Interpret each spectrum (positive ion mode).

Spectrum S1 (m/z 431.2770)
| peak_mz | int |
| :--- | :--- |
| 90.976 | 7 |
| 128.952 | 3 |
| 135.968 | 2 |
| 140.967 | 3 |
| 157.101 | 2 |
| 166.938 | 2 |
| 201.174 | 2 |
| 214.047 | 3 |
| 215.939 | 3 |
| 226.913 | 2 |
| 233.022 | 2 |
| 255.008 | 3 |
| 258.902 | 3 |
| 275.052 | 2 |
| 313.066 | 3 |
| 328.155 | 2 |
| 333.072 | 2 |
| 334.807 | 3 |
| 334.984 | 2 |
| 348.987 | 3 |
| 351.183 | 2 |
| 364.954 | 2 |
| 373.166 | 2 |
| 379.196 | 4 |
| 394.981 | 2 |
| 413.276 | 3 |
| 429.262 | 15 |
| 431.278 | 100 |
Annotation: Ion formula C24H40NaO5+; adduct and structure open. This scan alone may not settle the call. RT 4.8 min.

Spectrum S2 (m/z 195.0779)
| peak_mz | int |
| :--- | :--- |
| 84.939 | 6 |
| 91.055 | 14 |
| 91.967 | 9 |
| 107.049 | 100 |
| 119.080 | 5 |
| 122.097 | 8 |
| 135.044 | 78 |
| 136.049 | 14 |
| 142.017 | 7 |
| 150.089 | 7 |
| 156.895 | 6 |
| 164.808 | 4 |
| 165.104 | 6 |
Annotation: Low-mass fragments fit 107.049 C7H7O+, 91.055 C7H7+. RT 4.8 min.

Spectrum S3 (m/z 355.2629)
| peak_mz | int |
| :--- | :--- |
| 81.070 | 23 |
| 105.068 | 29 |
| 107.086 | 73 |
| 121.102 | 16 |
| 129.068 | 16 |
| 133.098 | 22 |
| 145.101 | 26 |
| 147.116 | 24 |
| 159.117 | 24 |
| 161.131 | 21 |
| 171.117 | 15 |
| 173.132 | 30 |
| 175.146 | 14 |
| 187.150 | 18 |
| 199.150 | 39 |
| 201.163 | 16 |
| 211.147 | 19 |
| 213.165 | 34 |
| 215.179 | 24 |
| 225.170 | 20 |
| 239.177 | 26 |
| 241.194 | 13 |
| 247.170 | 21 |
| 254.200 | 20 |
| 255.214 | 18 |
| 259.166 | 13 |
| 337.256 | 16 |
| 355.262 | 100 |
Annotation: Ion formula C24H35O2+; adduct and structure open. RT 4.8 min.

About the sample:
Sample origin: Cutibacterium acnes
Mass spectrometer: maXis
Extract: methanol
Medium: fecal culture medium with bile salts
Time: 72 h anaerobic incubation
Method: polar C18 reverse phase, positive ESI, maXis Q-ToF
Material: bacterial culture
Strain: Propionibacterium acnes HL036PA3
Project: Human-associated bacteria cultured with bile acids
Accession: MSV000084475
